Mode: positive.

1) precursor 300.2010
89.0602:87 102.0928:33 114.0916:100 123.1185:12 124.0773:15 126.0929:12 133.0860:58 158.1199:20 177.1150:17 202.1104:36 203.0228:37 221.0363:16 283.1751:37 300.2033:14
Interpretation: Mass differences fit NH3 to 283.1751. Best ion formula, uncertain: C12H30NO7+. This ion alone may not settle the call. Estimated probability 0.69. Retention 43 s.

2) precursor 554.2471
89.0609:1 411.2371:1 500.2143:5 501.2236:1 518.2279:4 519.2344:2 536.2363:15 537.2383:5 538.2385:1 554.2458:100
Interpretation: Mass differences fit H2O to 536.2363, 2 H2O to 518.2279, 3 H2O to 500.2143. Fragments with one fitting formula: 89.0609 C4H9O2+. Candidate ion formulas, none certain: C23H40NO14+ (91% of fragment height). Top candidate: [M+H]+ of C23H39NO14. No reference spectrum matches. Retention 13 s.

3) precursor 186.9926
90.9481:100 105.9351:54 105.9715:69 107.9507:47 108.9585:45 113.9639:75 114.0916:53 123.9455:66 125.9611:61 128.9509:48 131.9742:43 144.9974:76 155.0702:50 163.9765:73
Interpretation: Likely inorganic or metal-containing ion. Estimated probability 0.80. Retention 29 s.

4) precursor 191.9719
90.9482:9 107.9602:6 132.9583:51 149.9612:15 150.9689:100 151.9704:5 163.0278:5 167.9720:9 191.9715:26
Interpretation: Likely inorganic or metal-containing ion. Estimated probability 0.80. Retention 12 s.

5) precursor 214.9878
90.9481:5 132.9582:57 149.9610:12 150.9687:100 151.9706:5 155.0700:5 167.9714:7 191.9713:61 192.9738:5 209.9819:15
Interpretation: Likely inorganic or metal-containing ion. Estimated probability 0.80. Retention 12 s.

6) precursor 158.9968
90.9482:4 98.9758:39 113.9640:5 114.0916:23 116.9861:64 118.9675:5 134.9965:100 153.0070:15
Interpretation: Likely metal adduct ion. Estimated probability 0.84. Retention 13 s.

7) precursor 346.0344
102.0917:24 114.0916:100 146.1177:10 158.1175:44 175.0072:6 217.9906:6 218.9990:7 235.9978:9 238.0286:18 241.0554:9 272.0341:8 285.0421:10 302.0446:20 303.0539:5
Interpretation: Probably not a sample metabolite as such: iron adduct ion, FeC12H18O8+. A better scan would help confirm this. Estimated probability 0.81. Retention 40 s.

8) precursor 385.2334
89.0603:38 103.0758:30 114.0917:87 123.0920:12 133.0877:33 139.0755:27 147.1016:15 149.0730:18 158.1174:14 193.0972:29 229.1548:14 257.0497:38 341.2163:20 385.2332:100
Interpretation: Likely formula C19H32N2O6 ([M+H]+, ion C19H33N2O6+). Estimated probability 0.77. Retention 139 s.

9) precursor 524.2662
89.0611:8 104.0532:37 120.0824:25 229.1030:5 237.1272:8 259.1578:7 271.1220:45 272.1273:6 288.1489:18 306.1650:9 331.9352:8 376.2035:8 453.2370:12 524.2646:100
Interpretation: [M+H]+ of C23H37N7O5S; a weak lead is Met-Arg-Phe-Ala acetate salt, CSCCC(N)C(=O)NC(CCCN=C(N)N)C(=O)NC(Cc1ccccc1)C(=O)NC(C)C(=O)O or something close to it. Estimated probability 0.52. Retention 15 s.
Chance of each structure for C23H37N7O5S [M+H]+: Met-Arg-Phe-Ala acetate salt, CSCCC(N)C(=O)NC(CCCN=C(N)N)C(=O)NC(Cc1ccccc1)C(=O)NC(C)C(=O)O: 0.24; other: 0.76

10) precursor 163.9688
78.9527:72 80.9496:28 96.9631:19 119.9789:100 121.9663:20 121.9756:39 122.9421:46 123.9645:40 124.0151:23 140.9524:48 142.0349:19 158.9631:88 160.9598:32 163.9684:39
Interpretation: Likely inorganic or metal-containing ion. Estimated probability 0.80. Retention 13 s.

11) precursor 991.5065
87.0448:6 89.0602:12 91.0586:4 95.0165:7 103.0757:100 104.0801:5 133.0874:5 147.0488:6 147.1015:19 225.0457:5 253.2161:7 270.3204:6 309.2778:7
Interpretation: Fragments with one fitting formula: 89.0602 C4H9O2+, 87.0448 C4H7O2+. No formula scored well. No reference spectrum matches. Retention 641 s.

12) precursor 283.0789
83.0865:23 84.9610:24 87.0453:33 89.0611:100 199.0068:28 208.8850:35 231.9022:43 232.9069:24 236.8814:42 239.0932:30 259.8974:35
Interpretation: Fragments with one fitting formula: 89.0611 C4H9O2+, 87.0453 C4H7O2+, 83.0865 C6H11+. No formula scored well. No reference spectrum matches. Retention 710 s.

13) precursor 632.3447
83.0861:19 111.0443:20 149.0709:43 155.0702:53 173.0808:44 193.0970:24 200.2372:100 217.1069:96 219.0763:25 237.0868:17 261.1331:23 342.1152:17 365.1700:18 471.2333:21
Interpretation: Fragments with one fitting formula: 83.0861 C6H11+. No formula scored well. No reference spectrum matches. Retention 254 s.

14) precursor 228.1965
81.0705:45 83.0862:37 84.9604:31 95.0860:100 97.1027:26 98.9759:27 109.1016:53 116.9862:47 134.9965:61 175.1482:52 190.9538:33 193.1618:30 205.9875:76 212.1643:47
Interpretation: [M+H]+ of C13H25NO2; a weak lead is 1-(heptan-2-ylamino)cyclopentane-1-carboxylic acid, CCCCCC(C)NC1(C(=O)O)CCCC1 or something close to it. Estimated probability 0.65. Retention 16 s.
Chance of each structure for C13H25NO2 [M+H]+: 1-(heptan-2-ylamino)cyclopentane-1-carboxylic acid, CCCCCC(C)NC1(C(=O)O)CCCC1: 0.43; other: 0.57

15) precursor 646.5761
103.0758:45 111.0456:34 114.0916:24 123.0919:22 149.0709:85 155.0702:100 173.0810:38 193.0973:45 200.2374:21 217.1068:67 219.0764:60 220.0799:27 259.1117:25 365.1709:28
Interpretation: Fragments with one fitting formula: 111.0456 C6H7O2+. No formula scored well. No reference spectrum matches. Retention 241 s.

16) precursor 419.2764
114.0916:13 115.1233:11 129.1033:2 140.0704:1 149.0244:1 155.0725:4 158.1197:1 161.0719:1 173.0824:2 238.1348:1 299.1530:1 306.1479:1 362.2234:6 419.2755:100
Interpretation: Fragments with one fitting formula: 115.1233 C6H15N2+. No formula scored well. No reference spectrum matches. Retention 98 s.

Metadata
Sample origin: Homo sapiens
Mass spectrometer: Q Exactive
Preparation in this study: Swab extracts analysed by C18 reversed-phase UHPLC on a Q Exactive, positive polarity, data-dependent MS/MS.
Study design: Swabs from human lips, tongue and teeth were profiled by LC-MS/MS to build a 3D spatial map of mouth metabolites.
Material: mouth swab
Method: C18 RP-UHPLC, Q Exactive, positive mode
Data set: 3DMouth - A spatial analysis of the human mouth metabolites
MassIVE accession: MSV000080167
